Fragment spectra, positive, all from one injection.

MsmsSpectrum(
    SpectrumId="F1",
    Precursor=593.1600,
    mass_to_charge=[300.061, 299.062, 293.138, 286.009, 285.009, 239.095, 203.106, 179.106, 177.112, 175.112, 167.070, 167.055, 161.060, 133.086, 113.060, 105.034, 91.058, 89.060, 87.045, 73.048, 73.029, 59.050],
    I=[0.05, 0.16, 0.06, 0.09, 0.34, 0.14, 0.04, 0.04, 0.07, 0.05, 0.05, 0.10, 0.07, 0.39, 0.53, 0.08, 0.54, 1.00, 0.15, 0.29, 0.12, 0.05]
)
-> Fragments with one fitting formula: 113.060 C6H9O2+, 89.060 C4H9O2+, 87.045 C4H7O2+, 73.029 C3H5O2+. Often a marker: 89.060 (polyethylene glycol unit); isomers are possible. Formula: undetermined. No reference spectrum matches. Observed at 9.6 min.

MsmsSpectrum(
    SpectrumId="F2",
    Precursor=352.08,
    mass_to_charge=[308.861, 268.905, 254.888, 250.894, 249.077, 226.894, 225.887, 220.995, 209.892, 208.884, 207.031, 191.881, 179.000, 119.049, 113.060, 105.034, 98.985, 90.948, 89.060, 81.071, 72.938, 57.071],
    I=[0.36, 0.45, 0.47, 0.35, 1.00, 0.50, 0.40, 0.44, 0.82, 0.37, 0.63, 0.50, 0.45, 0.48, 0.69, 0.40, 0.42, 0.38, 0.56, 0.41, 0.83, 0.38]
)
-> Fragments with one fitting formula: 113.060 C6H9O2+, 89.060 C4H9O2+, 81.071 C6H9+, 57.071 C4H9+. Often a marker: 89.060 (polyethylene glycol unit); isomers are possible. Formula: undetermined. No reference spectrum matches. Observed at 9.6 min.

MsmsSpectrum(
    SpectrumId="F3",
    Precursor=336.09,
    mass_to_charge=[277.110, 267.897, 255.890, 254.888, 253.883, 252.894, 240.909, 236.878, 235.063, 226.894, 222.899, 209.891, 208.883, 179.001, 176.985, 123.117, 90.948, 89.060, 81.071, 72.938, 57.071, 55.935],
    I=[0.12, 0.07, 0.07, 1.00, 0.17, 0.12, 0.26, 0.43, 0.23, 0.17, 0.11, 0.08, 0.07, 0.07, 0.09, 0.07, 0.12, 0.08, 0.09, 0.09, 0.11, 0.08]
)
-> Fragments with one fitting formula: 123.117 C9H15+, 89.060 C4H9O2+, 81.071 C6H9+, 57.071 C4H9+. Formula: undetermined. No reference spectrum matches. Observed at 9.6 min.

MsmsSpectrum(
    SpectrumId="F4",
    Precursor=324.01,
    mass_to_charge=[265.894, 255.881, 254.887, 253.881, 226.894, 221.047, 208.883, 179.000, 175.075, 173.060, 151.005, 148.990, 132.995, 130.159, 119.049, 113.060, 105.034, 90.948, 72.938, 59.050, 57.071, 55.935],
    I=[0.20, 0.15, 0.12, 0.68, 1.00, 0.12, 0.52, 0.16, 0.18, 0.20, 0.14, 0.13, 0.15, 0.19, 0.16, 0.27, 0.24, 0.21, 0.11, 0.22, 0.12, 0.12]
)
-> Fragments with one fitting formula: 113.060 C6H9O2+, 59.050 C3H7O+. Formula: undetermined. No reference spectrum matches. Observed at 9.6 min.

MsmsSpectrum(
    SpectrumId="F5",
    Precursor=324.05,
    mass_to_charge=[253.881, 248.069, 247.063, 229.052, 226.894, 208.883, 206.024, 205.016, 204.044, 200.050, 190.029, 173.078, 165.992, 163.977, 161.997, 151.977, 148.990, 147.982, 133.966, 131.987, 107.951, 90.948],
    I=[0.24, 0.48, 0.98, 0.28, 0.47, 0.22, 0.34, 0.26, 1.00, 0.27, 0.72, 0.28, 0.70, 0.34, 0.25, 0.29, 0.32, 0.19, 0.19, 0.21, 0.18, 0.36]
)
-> Formula: undetermined. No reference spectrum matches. Observed at 9.6 min.

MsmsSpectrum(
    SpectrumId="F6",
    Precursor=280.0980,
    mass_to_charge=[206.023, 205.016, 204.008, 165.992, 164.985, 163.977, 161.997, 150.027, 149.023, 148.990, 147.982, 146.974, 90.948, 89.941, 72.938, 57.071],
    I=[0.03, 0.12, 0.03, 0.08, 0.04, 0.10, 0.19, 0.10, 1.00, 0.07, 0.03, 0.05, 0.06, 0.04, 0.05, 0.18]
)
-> Reads as metal adduct ion. Confidence 0.53. Observed at 9.6 min.

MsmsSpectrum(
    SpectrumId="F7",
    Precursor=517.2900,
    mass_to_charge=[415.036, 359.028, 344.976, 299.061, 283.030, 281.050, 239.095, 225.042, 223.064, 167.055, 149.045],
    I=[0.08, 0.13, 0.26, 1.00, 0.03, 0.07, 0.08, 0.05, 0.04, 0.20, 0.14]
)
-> Reads as siloxane background ion. Confidence 0.95. Observed at 9.6 min.

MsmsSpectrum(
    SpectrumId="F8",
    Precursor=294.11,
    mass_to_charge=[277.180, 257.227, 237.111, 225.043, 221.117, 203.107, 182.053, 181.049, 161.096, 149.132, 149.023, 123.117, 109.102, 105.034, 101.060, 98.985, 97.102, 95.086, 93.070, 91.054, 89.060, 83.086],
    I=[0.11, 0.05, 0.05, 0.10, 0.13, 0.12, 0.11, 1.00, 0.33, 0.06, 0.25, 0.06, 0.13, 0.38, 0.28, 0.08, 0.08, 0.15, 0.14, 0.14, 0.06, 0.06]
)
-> Reads as iron adduct ion (FeC9H24N3O4+). A better scan would help confirm this. Confidence 0.71. Observed at 9.6 min.

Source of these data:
Species: Theonella swinhoei
Acquired on: Q Exactive
Preparation in this study: Sponge extracts analysed by LC-MS on a Q Exactive; extraction phases and collision energy settings varied between runs.
Project: Theonella swinhoei (white chemotype)
